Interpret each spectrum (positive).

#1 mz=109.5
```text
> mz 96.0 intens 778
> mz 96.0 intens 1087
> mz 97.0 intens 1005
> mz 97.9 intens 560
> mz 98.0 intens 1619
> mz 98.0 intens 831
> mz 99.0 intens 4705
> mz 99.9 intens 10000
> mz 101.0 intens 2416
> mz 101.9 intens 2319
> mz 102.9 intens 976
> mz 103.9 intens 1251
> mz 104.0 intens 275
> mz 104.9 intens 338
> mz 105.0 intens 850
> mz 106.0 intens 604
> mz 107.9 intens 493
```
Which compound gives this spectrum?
Likely inorganic or metal-containing ion. Retention time: 811 s.

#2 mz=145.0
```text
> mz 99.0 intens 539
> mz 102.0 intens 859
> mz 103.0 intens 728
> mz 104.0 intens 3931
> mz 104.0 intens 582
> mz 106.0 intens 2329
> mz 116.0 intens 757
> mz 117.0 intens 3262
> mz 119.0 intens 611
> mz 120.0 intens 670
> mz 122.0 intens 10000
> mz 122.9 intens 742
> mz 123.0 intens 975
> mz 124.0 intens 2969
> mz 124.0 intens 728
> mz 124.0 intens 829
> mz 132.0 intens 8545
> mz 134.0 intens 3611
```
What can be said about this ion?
Likely inorganic or metal-containing ion. Retention time: 812 s.

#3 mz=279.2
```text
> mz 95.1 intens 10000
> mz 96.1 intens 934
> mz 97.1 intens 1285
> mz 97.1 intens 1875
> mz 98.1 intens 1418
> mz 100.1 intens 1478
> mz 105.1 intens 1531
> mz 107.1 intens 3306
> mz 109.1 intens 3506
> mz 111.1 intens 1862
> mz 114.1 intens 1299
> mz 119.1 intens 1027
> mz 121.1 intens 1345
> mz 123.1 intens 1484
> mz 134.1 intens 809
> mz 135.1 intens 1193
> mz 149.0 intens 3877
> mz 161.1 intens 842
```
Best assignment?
Tentative composition C16H23O4+. This scan alone may not settle the call. Retention time: 812 s.

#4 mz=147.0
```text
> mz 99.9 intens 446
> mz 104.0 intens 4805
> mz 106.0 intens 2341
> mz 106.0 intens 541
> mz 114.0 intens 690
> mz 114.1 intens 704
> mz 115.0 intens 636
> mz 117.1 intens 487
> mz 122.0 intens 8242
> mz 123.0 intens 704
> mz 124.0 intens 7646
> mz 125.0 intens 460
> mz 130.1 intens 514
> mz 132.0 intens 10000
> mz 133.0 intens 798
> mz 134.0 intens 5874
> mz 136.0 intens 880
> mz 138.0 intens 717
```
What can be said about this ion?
Likely inorganic or metal-containing ion. Retention time: 819 s.

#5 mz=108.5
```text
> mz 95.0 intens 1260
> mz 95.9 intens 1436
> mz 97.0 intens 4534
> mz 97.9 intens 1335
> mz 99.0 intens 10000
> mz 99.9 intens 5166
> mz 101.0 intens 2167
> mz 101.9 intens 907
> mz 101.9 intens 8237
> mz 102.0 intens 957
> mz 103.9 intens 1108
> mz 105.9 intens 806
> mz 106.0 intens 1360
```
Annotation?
Likely inorganic or metal-containing ion. Retention time: 826 s.

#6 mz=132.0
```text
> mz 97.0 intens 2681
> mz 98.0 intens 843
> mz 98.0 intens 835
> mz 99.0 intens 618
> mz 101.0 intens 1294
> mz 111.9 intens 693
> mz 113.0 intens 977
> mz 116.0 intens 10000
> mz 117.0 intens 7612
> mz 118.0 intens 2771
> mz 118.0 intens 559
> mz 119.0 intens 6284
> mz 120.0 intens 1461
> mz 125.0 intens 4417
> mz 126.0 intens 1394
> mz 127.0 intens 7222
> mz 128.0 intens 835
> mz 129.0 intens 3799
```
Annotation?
Likely inorganic or metal-containing ion. Retention time: 826 s.

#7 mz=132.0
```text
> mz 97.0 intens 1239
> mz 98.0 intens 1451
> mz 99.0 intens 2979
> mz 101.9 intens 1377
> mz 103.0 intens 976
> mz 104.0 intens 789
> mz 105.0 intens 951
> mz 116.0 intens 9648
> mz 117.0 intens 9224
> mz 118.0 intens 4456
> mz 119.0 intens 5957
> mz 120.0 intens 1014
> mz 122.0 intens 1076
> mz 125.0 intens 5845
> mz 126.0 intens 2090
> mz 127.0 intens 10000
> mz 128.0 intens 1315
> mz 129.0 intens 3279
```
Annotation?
Likely inorganic or metal-containing ion. Retention time: 828 s.

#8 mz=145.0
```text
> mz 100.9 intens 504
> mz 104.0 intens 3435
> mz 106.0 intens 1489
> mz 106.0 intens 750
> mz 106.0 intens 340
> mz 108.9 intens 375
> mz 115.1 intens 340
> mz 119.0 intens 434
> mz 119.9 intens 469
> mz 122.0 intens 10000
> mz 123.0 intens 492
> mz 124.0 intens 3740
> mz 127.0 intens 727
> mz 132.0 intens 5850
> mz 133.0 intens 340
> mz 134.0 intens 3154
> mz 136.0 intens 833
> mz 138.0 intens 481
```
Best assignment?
Likely inorganic or metal-containing ion. Retention time: 830 s.

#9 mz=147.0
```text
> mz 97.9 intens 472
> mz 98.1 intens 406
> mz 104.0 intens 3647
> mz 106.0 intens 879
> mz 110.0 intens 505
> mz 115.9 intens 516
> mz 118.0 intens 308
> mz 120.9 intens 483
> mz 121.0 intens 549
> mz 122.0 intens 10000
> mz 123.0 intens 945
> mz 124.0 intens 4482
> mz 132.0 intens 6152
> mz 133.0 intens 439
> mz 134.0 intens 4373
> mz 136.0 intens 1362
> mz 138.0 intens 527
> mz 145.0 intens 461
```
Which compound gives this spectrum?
Likely inorganic or metal-containing ion. Retention time: 832 s.

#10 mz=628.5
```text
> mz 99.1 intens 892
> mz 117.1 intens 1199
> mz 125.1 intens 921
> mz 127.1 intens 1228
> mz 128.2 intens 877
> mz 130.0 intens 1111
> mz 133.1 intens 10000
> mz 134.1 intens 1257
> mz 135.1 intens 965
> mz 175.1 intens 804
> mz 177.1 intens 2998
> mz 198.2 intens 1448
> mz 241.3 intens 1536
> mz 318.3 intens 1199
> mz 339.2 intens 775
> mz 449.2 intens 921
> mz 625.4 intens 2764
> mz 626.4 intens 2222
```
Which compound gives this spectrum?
Tentative composition C32H70NO10+. This scan alone may not settle the call. Retention time: 833 s.

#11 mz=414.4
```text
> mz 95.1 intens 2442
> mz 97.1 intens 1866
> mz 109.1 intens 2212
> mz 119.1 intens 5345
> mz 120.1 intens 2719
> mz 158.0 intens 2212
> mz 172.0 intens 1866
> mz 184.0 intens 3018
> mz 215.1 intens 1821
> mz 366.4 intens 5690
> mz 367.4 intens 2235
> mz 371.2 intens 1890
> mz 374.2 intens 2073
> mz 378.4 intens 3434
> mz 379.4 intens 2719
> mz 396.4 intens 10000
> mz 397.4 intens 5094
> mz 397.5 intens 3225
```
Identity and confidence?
Tentative composition C26H56NO2+. This scan alone may not settle the call. Retention time: 836 s.

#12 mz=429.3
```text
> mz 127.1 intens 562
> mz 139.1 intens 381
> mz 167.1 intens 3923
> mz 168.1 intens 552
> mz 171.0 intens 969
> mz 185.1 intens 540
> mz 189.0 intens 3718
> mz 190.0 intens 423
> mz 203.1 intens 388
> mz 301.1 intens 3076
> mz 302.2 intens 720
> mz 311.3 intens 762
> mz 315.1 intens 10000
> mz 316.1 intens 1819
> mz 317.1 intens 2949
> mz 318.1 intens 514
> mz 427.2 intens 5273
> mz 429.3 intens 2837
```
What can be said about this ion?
Likely formula C24H38O5 ([M+Na]+, ion C24H38NaO5+). This scan alone may not settle the call. Retention time: 838 s.

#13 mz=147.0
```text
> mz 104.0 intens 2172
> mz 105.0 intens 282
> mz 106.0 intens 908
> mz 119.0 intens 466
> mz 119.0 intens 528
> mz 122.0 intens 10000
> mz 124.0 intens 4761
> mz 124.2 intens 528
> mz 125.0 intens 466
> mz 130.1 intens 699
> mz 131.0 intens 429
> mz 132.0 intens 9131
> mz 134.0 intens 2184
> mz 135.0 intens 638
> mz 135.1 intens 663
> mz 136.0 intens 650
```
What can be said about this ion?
Likely inorganic or metal-containing ion. Retention time: 840 s.

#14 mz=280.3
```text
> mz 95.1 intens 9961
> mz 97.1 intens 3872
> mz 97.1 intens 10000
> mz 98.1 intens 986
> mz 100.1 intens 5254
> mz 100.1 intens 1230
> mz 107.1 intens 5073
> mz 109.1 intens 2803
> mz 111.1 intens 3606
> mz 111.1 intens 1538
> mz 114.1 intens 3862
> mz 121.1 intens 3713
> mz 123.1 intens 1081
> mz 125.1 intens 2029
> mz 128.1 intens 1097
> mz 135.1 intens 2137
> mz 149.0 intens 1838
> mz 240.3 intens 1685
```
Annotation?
Tentative composition C18H34NO+. Retention time: 844 s.

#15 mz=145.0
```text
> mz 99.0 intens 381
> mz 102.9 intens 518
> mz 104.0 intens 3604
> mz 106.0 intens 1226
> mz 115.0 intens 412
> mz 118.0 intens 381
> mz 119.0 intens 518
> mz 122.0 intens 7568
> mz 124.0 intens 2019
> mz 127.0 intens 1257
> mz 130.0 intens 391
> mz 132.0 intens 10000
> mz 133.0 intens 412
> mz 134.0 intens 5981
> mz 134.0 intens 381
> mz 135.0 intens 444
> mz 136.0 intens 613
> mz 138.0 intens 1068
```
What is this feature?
Likely inorganic or metal-containing ion. Retention time: 846 s.

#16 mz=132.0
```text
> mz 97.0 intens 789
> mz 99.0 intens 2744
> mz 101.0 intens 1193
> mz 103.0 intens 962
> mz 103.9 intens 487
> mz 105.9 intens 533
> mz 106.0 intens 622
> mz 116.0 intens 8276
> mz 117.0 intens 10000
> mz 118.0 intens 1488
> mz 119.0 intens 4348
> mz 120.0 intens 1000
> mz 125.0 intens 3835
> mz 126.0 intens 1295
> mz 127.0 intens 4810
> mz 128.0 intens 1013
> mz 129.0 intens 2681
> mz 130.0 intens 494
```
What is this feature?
Likely inorganic or metal-containing ion. Retention time: 849 s.

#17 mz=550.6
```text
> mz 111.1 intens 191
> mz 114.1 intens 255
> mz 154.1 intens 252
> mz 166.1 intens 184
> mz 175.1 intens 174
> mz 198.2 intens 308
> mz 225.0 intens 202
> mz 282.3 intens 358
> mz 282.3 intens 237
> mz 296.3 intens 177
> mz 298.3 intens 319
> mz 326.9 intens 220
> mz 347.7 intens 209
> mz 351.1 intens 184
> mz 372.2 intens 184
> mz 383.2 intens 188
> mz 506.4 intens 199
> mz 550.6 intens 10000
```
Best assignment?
Likely siloxane background ion. This scan alone may not settle the call. Retention time: 850 s.

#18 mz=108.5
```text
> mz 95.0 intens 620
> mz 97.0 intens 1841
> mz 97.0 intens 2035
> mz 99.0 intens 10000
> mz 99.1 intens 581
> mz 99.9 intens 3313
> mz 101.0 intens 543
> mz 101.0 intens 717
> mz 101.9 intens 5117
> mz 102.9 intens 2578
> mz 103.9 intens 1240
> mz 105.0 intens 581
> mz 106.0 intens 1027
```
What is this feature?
Likely inorganic or metal-containing ion. Retention time: 850 s.

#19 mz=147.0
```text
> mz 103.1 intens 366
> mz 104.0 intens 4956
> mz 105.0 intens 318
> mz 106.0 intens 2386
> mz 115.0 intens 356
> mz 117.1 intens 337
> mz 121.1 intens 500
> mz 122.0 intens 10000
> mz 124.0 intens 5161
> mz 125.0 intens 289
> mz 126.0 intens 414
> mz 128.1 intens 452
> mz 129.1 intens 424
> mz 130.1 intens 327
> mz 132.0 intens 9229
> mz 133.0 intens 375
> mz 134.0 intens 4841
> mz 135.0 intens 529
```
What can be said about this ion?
Likely inorganic or metal-containing ion. Retention time: 858 s.

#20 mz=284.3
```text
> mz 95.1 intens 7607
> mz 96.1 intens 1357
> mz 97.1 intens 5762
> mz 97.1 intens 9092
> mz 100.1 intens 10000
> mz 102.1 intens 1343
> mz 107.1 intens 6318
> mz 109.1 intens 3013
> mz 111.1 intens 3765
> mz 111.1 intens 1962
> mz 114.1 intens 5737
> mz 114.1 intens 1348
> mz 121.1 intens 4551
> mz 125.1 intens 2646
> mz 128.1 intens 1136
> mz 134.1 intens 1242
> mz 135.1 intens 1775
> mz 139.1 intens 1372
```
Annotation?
Tentative composition C18H38NO+. Retention time: 859 s.

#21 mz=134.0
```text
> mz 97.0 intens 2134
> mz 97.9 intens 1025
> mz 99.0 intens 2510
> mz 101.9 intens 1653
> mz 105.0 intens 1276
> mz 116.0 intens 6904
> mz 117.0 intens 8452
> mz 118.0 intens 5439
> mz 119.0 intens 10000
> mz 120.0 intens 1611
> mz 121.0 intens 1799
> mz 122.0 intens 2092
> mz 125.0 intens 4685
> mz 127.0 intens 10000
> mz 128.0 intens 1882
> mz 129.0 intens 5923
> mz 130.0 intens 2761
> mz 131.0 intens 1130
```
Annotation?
Likely inorganic or metal-containing ion. Retention time: 860 s.

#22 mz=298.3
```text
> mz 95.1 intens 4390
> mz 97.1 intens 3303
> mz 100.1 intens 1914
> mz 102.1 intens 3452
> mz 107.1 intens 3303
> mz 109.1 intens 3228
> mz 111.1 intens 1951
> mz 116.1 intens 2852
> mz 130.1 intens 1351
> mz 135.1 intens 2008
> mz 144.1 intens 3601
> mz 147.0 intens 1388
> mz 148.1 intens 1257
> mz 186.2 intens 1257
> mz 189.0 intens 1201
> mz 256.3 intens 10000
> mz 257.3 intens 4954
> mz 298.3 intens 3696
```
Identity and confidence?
Tentative composition C19H40NO+. This scan alone may not settle the call. Retention time: 885 s.

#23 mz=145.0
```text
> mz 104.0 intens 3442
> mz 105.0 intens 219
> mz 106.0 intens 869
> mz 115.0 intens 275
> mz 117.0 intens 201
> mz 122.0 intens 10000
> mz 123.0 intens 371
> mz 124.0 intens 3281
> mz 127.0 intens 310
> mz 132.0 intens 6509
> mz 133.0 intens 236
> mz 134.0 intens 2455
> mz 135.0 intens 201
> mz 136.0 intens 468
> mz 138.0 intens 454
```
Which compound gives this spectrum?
Likely inorganic or metal-containing ion. Retention time: 890 s.

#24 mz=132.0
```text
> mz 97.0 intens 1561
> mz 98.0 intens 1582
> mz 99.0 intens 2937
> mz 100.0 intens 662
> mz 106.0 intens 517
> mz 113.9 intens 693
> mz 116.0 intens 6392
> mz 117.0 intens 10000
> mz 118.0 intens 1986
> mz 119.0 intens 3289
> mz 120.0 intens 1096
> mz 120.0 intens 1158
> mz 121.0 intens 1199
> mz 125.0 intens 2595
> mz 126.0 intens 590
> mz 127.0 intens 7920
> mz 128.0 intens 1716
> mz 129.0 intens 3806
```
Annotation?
Likely inorganic or metal-containing ion. Retention time: 890 s.

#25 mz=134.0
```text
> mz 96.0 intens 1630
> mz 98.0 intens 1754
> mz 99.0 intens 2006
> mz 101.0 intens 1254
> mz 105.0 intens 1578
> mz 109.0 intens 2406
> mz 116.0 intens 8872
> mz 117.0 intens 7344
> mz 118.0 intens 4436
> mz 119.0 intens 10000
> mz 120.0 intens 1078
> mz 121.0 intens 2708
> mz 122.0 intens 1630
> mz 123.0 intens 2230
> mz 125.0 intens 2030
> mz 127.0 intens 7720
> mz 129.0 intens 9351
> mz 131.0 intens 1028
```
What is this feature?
Likely inorganic or metal-containing ion. Retention time: 891 s.

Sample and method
Acquired on: compact
Preparation in this study: Cultures grown on Cheese Curd Agar, extracted with acetonitrile, analysed by LC-MS/MS on a Bruker compact instrument.
Sample metadata: method: LC-MS/MS, Bruker compact; extract: acetonitrile; medium: Cheese Curd Agar; run type: medium control
Project: 20200304 WT laeA P.solitum extracts
Tags: fungi, laeA
